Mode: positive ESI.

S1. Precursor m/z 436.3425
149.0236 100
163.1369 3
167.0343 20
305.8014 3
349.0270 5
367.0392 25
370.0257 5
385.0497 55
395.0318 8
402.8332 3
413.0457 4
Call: C26H46NO4+; most likely C26H42O4 as [M+NH4]+. No structure assigned. Likely class: Benzene and substituted derivatives. Eluted at 377 s.
Possible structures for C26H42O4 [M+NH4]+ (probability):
Dinonyl phthalate, CCCCCCCCCOC(=O)c1ccccc1C(=O)OCCCCCCCCC, p=0.07
bis[(2R)-nonan-2-yl] benzene-1,4-dicarboxylate, CCCCCCCC(C)OC(=O)c1ccc(C(=O)OC(C)CCCCCCC)cc1, p=0.04
dinonan-2-yl benzene-1,3-dicarboxylate, CCCCCCCC(C)OC(=O)c1cccc(C(=O)OC(C)CCCCCCC)c1, p=0.04
Di(2,6-dimethyl-4-heptyl) phthalate, CC(C)CC(CC(C)C)OC(=O)c1ccccc1C(=O)OC(CC(C)C)CC(C)C, p=0.04
bis(2-ethylheptyl) benzene-1,2-dicarboxylate, CCCCCC(CC)COC(=O)c1ccccc1C(=O)OCC(CC)CCCCC, p=0.03
other, p=0.78
Assigned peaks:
m/z 167.0343 C8H7O4+
m/z 149.0236 C8H5O3+

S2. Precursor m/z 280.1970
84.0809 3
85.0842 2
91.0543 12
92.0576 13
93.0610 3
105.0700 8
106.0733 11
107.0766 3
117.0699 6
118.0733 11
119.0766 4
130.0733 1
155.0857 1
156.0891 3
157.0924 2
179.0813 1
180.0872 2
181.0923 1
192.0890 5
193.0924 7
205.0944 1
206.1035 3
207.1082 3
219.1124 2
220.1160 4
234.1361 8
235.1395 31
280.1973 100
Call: Precursor loses C2H7N to 235.1395. No confident formula. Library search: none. Eluted at 452 s.

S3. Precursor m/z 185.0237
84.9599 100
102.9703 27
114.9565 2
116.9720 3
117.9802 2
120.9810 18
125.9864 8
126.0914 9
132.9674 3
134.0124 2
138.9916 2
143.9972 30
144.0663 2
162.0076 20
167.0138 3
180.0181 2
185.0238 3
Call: Reads as calcium adduct ion (CaC5H9N2O3+). Eluted at 503 s.

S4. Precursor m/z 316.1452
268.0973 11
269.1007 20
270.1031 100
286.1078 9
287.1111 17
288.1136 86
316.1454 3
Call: Precursor loses C2H4 to 288.1136, C2H6O to 270.1031. Tentative formulas, best first: C20H18N3O+ (score 0.20, explains 54%). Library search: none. Eluted at 576 s.

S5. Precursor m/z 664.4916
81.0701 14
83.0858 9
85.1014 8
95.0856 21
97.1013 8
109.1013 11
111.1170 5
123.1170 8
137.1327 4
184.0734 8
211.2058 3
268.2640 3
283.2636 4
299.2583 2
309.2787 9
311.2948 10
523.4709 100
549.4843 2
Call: Ion formula C35H71NO8P+; adduct and structure open. Eluted at 654 s.

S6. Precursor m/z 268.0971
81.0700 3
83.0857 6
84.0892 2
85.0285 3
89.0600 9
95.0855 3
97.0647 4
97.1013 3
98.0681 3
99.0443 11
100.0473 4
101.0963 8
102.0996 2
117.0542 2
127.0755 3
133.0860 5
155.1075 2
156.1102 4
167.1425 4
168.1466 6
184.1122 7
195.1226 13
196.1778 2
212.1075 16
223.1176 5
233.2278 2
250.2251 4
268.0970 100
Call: Tentative composition C16H14NO3+. Eluted at 662 s.

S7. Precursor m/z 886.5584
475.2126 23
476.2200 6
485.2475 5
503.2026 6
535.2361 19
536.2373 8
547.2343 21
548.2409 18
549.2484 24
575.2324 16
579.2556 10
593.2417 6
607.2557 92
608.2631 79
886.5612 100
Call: Tentative composition C55H73N4O6+. What was isolated is the M+1 isotope of that ion. Eluted at 703 s.

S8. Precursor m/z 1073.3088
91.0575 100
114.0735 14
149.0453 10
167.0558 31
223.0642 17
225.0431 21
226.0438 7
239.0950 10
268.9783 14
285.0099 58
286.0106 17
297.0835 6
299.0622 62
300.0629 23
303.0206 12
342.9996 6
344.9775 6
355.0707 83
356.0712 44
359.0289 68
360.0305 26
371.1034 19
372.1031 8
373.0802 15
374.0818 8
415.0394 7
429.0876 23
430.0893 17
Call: Likely siloxane background ion. Eluted at 726 s.

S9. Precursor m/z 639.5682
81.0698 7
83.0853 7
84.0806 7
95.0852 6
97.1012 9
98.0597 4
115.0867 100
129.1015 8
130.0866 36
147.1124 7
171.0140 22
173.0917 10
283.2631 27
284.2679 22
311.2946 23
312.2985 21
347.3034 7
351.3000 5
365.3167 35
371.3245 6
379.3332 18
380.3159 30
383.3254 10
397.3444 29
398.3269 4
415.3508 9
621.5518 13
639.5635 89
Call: Tentative formulas, best first: C38H75N2O5+ (score 0.62, explains 60%). Assuming C38H75N2O5+: fragments: 398.3269 C23H44NO4+, 380.3159 C23H42NO3+, 379.3332 C23H43N2O2+, 365.3167 C22H41N2O2+, 311.2946 C20H39O2+, 283.2631 C18H35O2+, 173.0917 C7H13N2O3+, 147.1124 C6H15N2O2+, 130.0866 C6H12NO2+, 129.1015 C6H13N2O+, 115.0867 C5H11N2O+, 98.0597 C5H8NO+, 97.1012 C7H13+, 95.0852 C7H11+, 84.0806 C5H10N+, 83.0853 C6H11+, 81.0698 C6H9+. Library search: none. Eluted at 768 s.

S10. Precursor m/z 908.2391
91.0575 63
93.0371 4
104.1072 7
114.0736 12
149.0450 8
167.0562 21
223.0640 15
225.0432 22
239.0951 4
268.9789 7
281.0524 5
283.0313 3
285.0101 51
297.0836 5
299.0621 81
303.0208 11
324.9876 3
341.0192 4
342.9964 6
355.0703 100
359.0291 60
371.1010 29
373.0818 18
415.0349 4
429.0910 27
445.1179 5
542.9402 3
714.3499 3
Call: Likely siloxane background ion. Eluted at 780 s.

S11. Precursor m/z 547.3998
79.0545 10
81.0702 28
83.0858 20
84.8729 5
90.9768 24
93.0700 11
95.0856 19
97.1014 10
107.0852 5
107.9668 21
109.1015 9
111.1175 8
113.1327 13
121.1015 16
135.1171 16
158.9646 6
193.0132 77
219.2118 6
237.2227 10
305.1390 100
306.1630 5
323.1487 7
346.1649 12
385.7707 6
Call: C33H55O6+; most likely C33H54O6 as [M+H]+. No structure assigned. Likely class: Benzene and substituted derivatives. Eluted at 785 s.
Possible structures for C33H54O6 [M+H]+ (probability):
trioctyl benzene-1,2,4-tricarboxylate, CCCCCCCCOC(=O)c1ccc(C(=O)OCCCCCCCC)c(C(=O)OCCCCCCCC)c1, p=0.26
Tris(2-ethylhexyl)trimellitate, CCCCC(CC)COC(=O)c1ccc(C(=O)OCC(CC)CCCC)c(C(=O)OCC(CC)CCCC)c1, p=0.17
tris(6-methylheptyl) benzene-1,2,4-tricarboxylate, CC(C)CCCCCOC(=O)c1ccc(C(=O)OCCCCCC(C)C)c(C(=O)OCCCCCC(C)C)c1, p=0.05
other, p=0.52
Assigned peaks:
m/z 323.1487 C17H23O6+
m/z 305.1390 C17H21O5+
m/z 219.2118 C16H27+
m/z 193.0132 C9H5O5+
m/z 135.1171 C10H15+
m/z 121.1015 C9H13+
m/z 113.1327 C8H17+
m/z 111.1175 C8H15+
m/z 109.1015 C8H13+
m/z 107.0852 C8H11+
m/z 97.1014 C7H13+
m/z 95.0856 C7H11+
m/z 93.0700 C7H9+
m/z 83.0858 C6H11+
m/z 81.0702 C6H9+
m/z 79.0545 C6H7+

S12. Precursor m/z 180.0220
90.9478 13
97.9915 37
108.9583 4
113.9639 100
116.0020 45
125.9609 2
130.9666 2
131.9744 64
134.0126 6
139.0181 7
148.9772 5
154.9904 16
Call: Reads as iron adduct ion (FeC6H10N3+). Eluted at 793 s.

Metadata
Instrument: Q Exactive
Study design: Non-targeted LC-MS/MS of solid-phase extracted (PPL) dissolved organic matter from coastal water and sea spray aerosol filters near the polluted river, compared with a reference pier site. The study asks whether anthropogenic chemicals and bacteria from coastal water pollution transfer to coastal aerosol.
Run details: run type: pooled QC
Dataset: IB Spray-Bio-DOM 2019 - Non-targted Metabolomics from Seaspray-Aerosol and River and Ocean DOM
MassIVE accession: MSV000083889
